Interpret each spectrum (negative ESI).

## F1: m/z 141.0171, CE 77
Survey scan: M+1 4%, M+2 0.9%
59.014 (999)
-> Best ion formula, uncertain: C4H4F3O2-. Estimated probability 0.54. tR 184 s.
Chance of each structure for C4H5F3O2 [M-H]-: CCOC(=O)C(F)(F)F, p=0.26; other, p=0.74

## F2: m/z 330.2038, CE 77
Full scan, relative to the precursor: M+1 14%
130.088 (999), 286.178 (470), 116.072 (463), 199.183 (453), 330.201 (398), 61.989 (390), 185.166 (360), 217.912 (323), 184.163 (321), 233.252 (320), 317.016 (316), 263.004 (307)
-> Peaks explained: 286.178 C13H24N3O4-, 185.166 C10H21N2O-, 130.088 C6H12NO2-, 116.072 C5H10NO2-. Best ion formula, uncertain: C15H28N3O5-. Estimated probability 0.89. tR 184 s.

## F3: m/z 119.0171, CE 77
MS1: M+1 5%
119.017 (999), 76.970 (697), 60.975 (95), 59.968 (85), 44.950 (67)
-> Best ion formula, uncertain: C4H7O2S-. Likely class: Sulfonyls. Estimated probability 0.51. tR 184 s.

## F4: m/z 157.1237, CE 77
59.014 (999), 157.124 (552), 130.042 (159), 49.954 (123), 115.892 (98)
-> Likely formula C9H18O2 ([M-H]-, ion C9H17O2-). Estimated probability 0.78. The spectrum may be mixed. tR 185 s.
Chance of each structure for C9H18O2 [M-H]-: Heptyl acetate, CCCCCCCOC(C)=O, p=0.30; other, p=0.70

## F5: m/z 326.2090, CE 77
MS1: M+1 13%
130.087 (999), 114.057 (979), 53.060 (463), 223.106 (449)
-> Best ion formula, uncertain: C16H28N3O4-. Estimated probability 0.82. tR 186 s.
Chance of each structure for C16H29N3O4 [M-H]-: Ile-Val-Pro, CCC(C)C(N)C(=O)NC(C(=O)N1CCCC1C(=O)O)C(C)C, p=0.08; Val-Leu-Pro, CC(C)CC(NC(=O)C(N)C(C)C)C(=O)N1CCCC1C(=O)O, p=0.08; CC=C(N)C(=O)NC(CC(C)C)C(=O)NC(C(=O)O)C(C)CC (in silico), p=0.06; Val-Ile-Pro, CCC(C)C(NC(=O)C(N)C(C)C)C(=O)N1CCCC1C(=O)O, p=0.04; other, p=0.74

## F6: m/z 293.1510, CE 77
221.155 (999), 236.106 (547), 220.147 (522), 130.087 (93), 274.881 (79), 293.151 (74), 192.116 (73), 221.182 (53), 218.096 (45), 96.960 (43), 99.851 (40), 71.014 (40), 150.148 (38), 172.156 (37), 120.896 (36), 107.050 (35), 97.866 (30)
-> Formula candidates: C15H21N2O4- (65% of fragment height). The first would be C15H22N2O4 as [M-H]-. Assuming C15H21N2O4-: fragment formulas: 221.155 C14H21O2-, 130.087 C6H12NO2-. The spectrum may be mixed. tR 186 s.

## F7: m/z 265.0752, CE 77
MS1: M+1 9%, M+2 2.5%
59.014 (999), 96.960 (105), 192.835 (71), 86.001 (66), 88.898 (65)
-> Best ion formula, uncertain: C10H17O6S-. Estimated probability 0.52. tR 187 s.

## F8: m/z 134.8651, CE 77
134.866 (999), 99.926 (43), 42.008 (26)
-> Reads as inorganic or metal-containing ion. A better scan would help confirm this. Estimated probability 0.78. The spectrum may be mixed. tR 187 s.

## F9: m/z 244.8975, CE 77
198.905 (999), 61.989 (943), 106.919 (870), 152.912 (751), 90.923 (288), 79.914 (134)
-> Reads as inorganic or metal-containing ion. Estimated probability 0.80. tR 187 s.

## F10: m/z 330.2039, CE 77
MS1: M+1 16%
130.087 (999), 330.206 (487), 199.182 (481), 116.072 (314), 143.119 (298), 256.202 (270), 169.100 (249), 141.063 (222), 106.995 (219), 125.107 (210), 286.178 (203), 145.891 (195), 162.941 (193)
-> The ion is C15H28N3O5-. A better scan would help confirm this. Estimated probability 0.94. tR 188 s.
Chance of each structure for C15H29N3O5 [M-H]-: Ser-Leu-Leu, CC(C)CC(NC(=O)C(CC(C)C)NC(=O)C(N)CO)C(=O)O, p=0.27; Ser-Ile-Leu, CCC(C)C(NC(=O)C(N)CO)C(=O)NC(CC(C)C)C(=O)O, p=0.08; Ser-Ile-Ile, CCC(C)C(NC(=O)C(NC(=O)C(N)CO)C(C)CC)C(=O)O, p=0.07; Ser-Leu-Ile, CCC(C)C(NC(=O)C(CC(C)C)NC(=O)C(N)CO)C(=O)O, p=0.06; Ile-Ser-Ile, CCC(C)C(N)C(=O)NC(CO)C(=O)NC(C(=O)O)C(C)CC, p=0.06; other, p=0.46

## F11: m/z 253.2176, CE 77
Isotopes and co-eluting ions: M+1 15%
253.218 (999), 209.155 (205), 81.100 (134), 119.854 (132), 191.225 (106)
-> Likely formula C16H30O2 ([M-H]-, ion C16H29O2-). tR 188 s.

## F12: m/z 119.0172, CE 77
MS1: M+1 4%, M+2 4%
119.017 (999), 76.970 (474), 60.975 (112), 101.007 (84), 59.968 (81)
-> Best ion formula, uncertain: C4H7O2S-. Estimated probability 0.51. tR 188 s.

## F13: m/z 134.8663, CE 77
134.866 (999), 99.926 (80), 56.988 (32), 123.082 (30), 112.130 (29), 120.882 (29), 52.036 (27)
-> Reads as inorganic or metal-containing ion. A better scan would help confirm this. Estimated probability 0.78. tR 188 s.

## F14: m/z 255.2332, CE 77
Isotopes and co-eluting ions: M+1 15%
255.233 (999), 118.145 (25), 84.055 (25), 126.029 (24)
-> The ion is C16H31O2-. tR 189 s.

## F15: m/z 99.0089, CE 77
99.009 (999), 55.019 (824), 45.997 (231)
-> Likely formula C4H4O3 ([M-H]-, ion C4H3O3-). A better scan would help confirm this. Estimated probability 0.92. tR 189 s.
Chance of each structure for C4H4O3 [M-H]-: Succinic anhydride, O=C1CCC(=O)O1, p=0.29; 4-oxobut-3-enoic acid, O=C=CCC(=O)O, p=0.04; 3-methyloxirene-2-carboxylic acid, CC1=C(C(=O)O)O1, p=0.04; 2H-oxete-3-carboxylic acid, O=C(O)C1=COC1, p=0.03; other, p=0.60

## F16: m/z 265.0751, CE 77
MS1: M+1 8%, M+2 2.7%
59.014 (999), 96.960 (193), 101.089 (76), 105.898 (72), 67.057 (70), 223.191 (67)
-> Main product ions: 96.960 HO4S-, 59.014 C2H3O2-. Best ion formula, uncertain: C10H17O6S-. Estimated probability 0.52. tR 190 s.

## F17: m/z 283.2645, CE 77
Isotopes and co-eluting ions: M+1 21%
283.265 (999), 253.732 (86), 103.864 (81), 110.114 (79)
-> The ion is C18H35O2-. tR 190 s.

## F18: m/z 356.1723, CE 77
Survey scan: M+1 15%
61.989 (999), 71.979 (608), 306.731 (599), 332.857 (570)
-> Best ion formula, uncertain: C17H26NO7-. A better scan would help confirm this. Much of the strong signal is not assigned to this ion. tR 190 s.

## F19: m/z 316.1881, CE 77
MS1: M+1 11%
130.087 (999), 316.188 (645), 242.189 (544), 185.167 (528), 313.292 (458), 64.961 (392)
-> Likely formula C14H27N3O5 ([M-H]-, ion C14H26N3O5-). Estimated probability 0.71. tR 191 s.
Chance of each structure for C14H27N3O5 [M-H]-: Ser-Val-Leu, CC(C)CC(NC(=O)C(NC(=O)C(N)CO)C(C)C)C(=O)O, p=0.37; Ser-Val-Ile, CCC(C)C(NC(=O)C(NC(=O)C(N)CO)C(C)C)C(=O)O, p=0.14; Val-Ser-Leu, CC(C)CC(NC(=O)C(CO)NC(=O)C(N)C(C)C)C(=O)O, p=0.06; Val-Ser-Ile, CCC(C)C(NC(=O)C(CO)NC(=O)C(N)C(C)C)C(=O)O, p=0.04; other, p=0.39

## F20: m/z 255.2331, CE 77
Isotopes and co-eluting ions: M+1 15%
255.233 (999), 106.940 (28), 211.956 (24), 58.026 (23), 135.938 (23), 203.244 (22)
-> The ion is C16H31O2-. tR 192 s.

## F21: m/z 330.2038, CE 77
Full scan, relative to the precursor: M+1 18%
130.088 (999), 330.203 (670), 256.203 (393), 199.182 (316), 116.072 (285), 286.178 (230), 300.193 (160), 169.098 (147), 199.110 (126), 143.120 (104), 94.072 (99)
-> [M-H]- of C15H29N3O5; a weak lead is Ser-Leu-Ile, CCC(C)C(NC(=O)C(CC(C)C)NC(=O)C(N)CO)C(=O)O or something close to it. Estimated probability 0.51. tR 192 s.
Chance of each structure for C15H29N3O5 [M-H]-: Ser-Leu-Leu, CC(C)CC(NC(=O)C(CC(C)C)NC(=O)C(N)CO)C(=O)O, p=0.06; Ser-Ile-Leu, CCC(C)C(NC(=O)C(N)CO)C(=O)NC(CC(C)C)C(=O)O, p=0.05; Ser-Ile-Ile, CCC(C)C(NC(=O)C(NC(=O)C(N)CO)C(C)CC)C(=O)O, p=0.04; Ser-Leu-Ile, CCC(C)C(NC(=O)C(CC(C)C)NC(=O)C(N)CO)C(=O)O, p=0.04; other, p=0.81

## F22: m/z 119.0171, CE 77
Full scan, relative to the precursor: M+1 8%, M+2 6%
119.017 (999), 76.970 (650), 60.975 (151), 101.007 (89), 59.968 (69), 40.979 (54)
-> Peaks explained: 101.007 C4H5OS-, 76.970 CHO2S-, 60.975 CHOS-. Best ion formula, uncertain: C4H7O2S-. Likely class: Sulfonyls. Estimated probability 0.51. tR 193 s.

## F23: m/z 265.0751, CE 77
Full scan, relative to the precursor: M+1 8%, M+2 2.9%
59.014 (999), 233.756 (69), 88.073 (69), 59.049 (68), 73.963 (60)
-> Likely formula C10H18O6S ([M-H]-, ion C10H17O6S-). A better scan would help confirm this. Estimated probability 0.74. tR 193 s.

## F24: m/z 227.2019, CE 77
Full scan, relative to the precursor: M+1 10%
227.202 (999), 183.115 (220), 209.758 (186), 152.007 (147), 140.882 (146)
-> The ion is C14H27O2-. tR 193 s.

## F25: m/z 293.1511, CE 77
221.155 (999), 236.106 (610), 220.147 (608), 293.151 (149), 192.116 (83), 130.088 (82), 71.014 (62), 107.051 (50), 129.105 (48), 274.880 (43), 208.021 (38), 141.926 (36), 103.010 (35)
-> No annotation. The spectrum may be mixed. tR 194 s.

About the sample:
Sample origin: Escherichia coli
MS platform: Thermo Orbitrap Exploris 240
Sample metadata: strain: clinical isolate; material: bacterial cell pellet; dose: 4x MIC; time: 4 h
Title: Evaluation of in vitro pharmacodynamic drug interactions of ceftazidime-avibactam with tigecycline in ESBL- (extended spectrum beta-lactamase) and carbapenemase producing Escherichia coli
